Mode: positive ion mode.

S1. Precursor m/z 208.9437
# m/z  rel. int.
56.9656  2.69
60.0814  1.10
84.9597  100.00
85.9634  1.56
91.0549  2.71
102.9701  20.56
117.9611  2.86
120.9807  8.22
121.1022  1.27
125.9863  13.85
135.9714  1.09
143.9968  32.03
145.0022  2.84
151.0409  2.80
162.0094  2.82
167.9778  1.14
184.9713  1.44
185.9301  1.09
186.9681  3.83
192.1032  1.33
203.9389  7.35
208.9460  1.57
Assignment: Likely inorganic or metal-containing ion. Confidence 0.80. Eluted at 3.7 min.

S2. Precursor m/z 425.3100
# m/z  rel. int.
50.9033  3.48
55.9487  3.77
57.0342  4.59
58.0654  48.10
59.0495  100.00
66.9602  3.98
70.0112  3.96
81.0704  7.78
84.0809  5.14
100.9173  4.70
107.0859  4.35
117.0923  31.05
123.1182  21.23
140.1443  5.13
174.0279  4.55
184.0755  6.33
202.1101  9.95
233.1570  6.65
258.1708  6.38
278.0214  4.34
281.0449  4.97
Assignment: Likely PPG (7), CC(O)COC(C)COC(C)COC(C)COC(C)COC(C)COC(C)CO (C21H44O8, [M+H]+). Eluted at 3.7 min.

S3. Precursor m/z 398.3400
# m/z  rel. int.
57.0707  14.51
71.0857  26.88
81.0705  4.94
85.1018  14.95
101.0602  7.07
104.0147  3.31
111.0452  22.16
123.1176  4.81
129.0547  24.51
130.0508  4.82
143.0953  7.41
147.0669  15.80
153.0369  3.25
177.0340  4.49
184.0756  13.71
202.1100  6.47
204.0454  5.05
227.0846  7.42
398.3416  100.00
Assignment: By mass alone: 130.0508 C5H8NO3+, 123.1176 C9H15+, 101.0602 C5H9O2+, 85.1018 C6H13+, 81.0705 C6H9+, 71.0857 C5H11+, 57.0707 C4H9+. No confident formula. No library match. Eluted at 3.7 min.

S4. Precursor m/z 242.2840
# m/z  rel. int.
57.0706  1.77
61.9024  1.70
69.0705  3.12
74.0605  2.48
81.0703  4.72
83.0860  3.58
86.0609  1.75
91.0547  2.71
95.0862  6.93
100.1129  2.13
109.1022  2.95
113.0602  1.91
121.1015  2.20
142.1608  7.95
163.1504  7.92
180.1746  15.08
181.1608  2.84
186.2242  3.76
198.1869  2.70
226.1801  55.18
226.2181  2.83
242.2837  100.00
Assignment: The ion is C16H36N+. A better scan would help confirm this. Eluted at 3.7 min.

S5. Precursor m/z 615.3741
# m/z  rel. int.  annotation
95.0861  11.49  C7H11+
102.0925  13.05
107.0863  7.34  C8H11+
109.1020  6.62  C8H13+
121.1025  4.95
129.0911  32.42  C7H13O2+
135.1178  6.34  C10H15+
141.0200  12.82
145.1028  12.19
147.1182  5.39
159.1181  4.98
213.1663  5.25
227.1819  5.57
253.1971  11.69
323.2779  13.72
349.2953  19.64  C19H41O5+
367.3051  16.33
368.3086  5.61
385.3098  100.00  C26H41O2+
386.3128  46.68
403.3214  29.03  C26H43O3+
404.3333  14.05
Assignment: C32H55O11+; most likely C32H54O11 as [M+H]+. No structure assigned. Class: Steroids and steroid derivatives. A better scan would help confirm this. Confidence 0.87. Eluted at 3.8 min.

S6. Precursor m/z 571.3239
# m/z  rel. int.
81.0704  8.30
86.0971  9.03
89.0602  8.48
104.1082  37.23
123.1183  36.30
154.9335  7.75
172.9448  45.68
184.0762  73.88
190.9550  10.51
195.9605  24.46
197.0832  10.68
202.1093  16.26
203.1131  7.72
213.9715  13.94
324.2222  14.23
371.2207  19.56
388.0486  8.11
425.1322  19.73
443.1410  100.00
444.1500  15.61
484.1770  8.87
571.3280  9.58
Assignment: By mass alone: 89.0602 C4H9O2+, 86.0971 C5H12N+, 81.0704 C6H9+. No confident formula. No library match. Eluted at 3.7 min.

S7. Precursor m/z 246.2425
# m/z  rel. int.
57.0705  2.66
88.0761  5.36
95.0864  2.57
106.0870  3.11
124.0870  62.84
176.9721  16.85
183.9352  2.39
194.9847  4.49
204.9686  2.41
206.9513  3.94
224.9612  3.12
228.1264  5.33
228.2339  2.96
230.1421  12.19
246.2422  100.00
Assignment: Tentative composition C14H32NO2+. Eluted at 3.8 min.

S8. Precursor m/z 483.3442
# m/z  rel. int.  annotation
76.0401  9.30  C2H6NO2+
123.1176  5.41  C9H15+
141.0182  25.90  C6H5O4+
147.1180  6.32
159.1187  9.91
173.1348  6.57
199.1510  10.53
213.1665  7.54
215.1828  13.38
255.1860  5.48  C17H23N2+
255.2101  100.00  C19H27+
256.2138  13.81
273.2201  57.57  C19H29O+
274.2292  9.44
291.2305  17.15  C19H31O2+ (C7H16N2O4 lost)
319.2461  9.23  C17H35O5+ (C9H12N2O lost)
337.2507  20.28  C24H33O+ (C2H14N2O5 lost)
338.2602  7.18
412.2840  44.73  C26H38NO3+ (H9NO3 lost)
413.2872  17.48
430.2953  21.28  C26H40NO4+ (2 H2O + NH3 lost)
431.3071  7.25
Assignment: Tentative composition C26H47N2O6+. Confidence 0.58. Eluted at 3.9 min.

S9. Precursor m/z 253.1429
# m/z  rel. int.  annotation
57.0707  19.37  C4H9+ (C10H12O4 lost)
69.0706  7.42  C5H9+ (C9H12O4 lost)
81.0703  7.23  C6H9+ (C8H12O4 lost)
83.0861  12.60  C6H11+ (C8H10O4 lost)
93.0703  11.63  C7H9+ (C7H12O4 lost)
97.0648  32.13  C6H9O+ (C8H12O3 lost)
109.1018  10.87  C8H13+ (C6H8O4 lost)
111.0804  52.15  C7H11O+ (C7H10O3 lost)
123.0818  21.69
139.0753  37.94  C8H11O2+ (C6H10O2 lost)
183.9135  10.97
189.1292  7.23
201.9256  13.23
203.9408  5.85
207.1402  7.62
213.9226  100.00
227.0839  6.02
227.1196  7.81
231.9326  22.57
235.1328  24.17  C14H19O3+ (H2O lost)
236.9397  7.07
253.1448  13.70  precursor
Assignment: C14H21O4+; most likely C14H20O4 as [M+H]+. No structure assigned. Confidence 0.93. Eluted at 3.6 min.

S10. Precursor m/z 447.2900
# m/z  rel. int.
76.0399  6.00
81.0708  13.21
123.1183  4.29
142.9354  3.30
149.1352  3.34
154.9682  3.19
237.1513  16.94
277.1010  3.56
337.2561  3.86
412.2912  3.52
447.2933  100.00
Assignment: Tentative composition C21H44NaO8+. Another ion of the same compound would help confirm this. Eluted at 3.6 min.

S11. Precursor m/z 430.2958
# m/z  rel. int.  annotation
76.0395  85.45  C2H6NO2+
107.0862  28.03  C8H11+
119.0854  100.00  C9H11+
121.1022  14.50  C9H13+
123.1180  27.47
133.1029  13.44
135.0820  31.35
135.1179  14.50
147.1184  14.95
150.0550  78.12  C8H8NO2+
158.0827  14.93
159.1184  26.10
199.1507  16.00
202.1092  13.43
209.1358  28.49
213.1660  14.67
225.1651  14.10  C17H21+
319.2455  17.08
337.2574  59.18
412.2843  59.47  C26H38NO3+ (H2O lost)
414.3042  14.76
430.2992  23.41  precursor
Assignment: [M+H-2H2O]+ of C26H43NO6; probably glycocholic acid, CC(CCC(=O)NCC(=O)O)C1CCC2C3C(O)CC4CC(O)CCC4(C)C3CC(O)C12C or a near isomer. Class: Steroids and steroid derivatives. Confidence 0.84. Eluted at 3.8 min.
Candidates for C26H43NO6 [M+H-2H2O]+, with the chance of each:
  glycocholic acid, CC(CCC(=O)NCC(=O)O)C1CCC2C3C(O)CC4CC(O)CCC4(C)C3CC(O)C12C 0.28
  glycohyocholic acid, CC(CCC(=O)NCC(=O)O)C1CCC2C3C(O)C(O)C4CC(O)CCC4(C)C3CCC12C 0.08
  CC(CCC(=O)NCC(=O)O)C1CCC2C3(O)CCC4CC(O)CCC4(C)C3CC(O)C12C 0.06
  not listed 0.58

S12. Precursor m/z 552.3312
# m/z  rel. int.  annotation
60.0815  5.11  C3H10N+
86.0963  17.37  C5H12N+
89.0605  5.25  C4H9O2+
104.1069  72.56  C5H14NO+
105.1114  4.73
117.9606  1.08
125.0011  5.24
126.0229  1.56
133.0874  3.78
135.1184  1.24
158.9637  3.35
184.0733  100.00  C5H15NO4P+
185.0771  6.48
255.2135  1.35
341.2146  1.45
452.2501  1.38
467.0041  1.02
534.3309  5.08
535.3291  1.86
552.3389  4.44
Assignment: Tentatively the lipid LPC 18:2;O2 (C26H50NO9P, [M+H]+). Confidence 0.90. Eluted at 3.8 min.

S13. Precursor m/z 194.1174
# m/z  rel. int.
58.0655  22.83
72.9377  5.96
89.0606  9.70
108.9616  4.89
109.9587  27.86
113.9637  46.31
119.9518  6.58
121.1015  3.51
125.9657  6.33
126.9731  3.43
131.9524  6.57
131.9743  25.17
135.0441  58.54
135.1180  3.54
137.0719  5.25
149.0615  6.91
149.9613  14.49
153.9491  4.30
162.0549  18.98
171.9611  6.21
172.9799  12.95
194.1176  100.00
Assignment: Tentative composition C11H16NO2+. Eluted at 3.6 min.

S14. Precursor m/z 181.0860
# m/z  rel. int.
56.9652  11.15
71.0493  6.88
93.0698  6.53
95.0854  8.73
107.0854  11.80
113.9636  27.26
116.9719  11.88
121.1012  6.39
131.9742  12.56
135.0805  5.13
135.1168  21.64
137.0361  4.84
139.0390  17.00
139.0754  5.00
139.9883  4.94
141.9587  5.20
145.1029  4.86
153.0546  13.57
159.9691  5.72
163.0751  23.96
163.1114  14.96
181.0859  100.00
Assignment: The ion is C10H13O3+. Eluted at 3.7 min.

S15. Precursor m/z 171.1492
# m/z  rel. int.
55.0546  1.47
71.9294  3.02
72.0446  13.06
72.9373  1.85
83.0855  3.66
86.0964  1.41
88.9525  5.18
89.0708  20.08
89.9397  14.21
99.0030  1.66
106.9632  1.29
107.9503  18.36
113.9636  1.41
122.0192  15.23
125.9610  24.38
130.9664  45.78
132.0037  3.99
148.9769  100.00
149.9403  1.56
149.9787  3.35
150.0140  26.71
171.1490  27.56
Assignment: Tentative composition C9H19N2O+. Some main peaks are unassigned, so the spectrum may be mixed. Eluted at 3.7 min.

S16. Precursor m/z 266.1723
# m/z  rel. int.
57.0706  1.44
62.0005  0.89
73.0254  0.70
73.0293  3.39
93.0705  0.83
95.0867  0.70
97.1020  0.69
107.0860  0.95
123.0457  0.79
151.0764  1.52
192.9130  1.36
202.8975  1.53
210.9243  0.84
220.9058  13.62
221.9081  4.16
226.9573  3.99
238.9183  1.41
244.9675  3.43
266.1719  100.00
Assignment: The ion is C13H25NNaO3+. Another ion of the same compound would help confirm this. Eluted at 3.6 min.

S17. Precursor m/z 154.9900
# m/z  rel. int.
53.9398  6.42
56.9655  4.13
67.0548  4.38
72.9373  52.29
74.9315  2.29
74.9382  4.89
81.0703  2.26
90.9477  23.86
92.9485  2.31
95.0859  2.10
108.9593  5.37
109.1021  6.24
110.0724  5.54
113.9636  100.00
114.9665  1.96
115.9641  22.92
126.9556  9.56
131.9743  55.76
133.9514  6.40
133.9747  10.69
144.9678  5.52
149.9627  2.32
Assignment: Likely inorganic or metal-containing ion. A better scan would help confirm this. Confidence 0.78. Eluted at 3.6 min.

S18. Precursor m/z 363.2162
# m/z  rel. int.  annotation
57.0706  28.81  C4H9+
81.0704  10.03  C6H9+
93.0704  6.98  C7H9+
95.0862  10.02  C7H11+
107.0859  6.89  C8H11+
121.1022  7.56  C9H13+
123.0441  65.67  C7H7O2+
123.1177  7.47  C9H15+
149.0246  20.32
149.0600  42.80  C9H9O2+
161.1337  5.79
163.0773  100.00
164.0806  6.91
177.0930  9.53
242.0352  5.12
317.2171  6.52
363.2203  6.62  precursor
Assignment: The ion is C21H31O5+. Confidence 1.00. Eluted at 3.9 min.

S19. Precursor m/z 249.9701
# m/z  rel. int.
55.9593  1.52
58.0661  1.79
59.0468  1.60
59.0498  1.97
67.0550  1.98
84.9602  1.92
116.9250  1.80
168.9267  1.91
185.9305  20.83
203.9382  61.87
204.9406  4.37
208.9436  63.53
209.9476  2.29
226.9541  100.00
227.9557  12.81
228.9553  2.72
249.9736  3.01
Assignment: Likely inorganic or metal-containing ion. Confidence 0.80. Eluted at 3.6 min.

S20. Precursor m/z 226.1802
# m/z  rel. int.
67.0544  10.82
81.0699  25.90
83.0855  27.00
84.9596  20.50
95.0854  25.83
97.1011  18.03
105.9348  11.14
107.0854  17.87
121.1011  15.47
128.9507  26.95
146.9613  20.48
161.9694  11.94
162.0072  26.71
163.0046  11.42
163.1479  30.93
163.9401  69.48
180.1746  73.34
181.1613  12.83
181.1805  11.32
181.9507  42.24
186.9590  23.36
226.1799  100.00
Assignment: The ion is C13H24NO2+. A better scan would help confirm this. Eluted at 3.6 min.

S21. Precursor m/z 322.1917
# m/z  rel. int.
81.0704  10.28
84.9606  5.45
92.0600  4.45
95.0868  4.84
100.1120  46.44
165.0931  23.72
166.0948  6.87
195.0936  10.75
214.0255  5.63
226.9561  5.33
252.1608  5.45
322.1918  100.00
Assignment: Tentative composition C20H24N3O+. A better scan would help confirm this. Eluted at 3.7 min.

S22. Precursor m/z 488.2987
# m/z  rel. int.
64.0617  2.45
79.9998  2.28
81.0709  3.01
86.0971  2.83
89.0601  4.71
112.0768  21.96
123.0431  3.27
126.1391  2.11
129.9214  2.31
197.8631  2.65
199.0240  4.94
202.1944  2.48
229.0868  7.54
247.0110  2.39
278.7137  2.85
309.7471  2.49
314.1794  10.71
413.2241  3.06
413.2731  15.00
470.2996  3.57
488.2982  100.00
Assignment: The ion is C26H43NNaO6+. A better scan would help confirm this. Eluted at 3.8 min.

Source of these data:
Organism or sample type: Homo sapiens
MS platform: Q Exactive
Preparation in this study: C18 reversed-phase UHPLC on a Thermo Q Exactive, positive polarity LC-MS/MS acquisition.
Method: C18 RP-UHPLC, positive mode, Q Exactive
Material: blood plasma
Data set: ONR HumanStudy
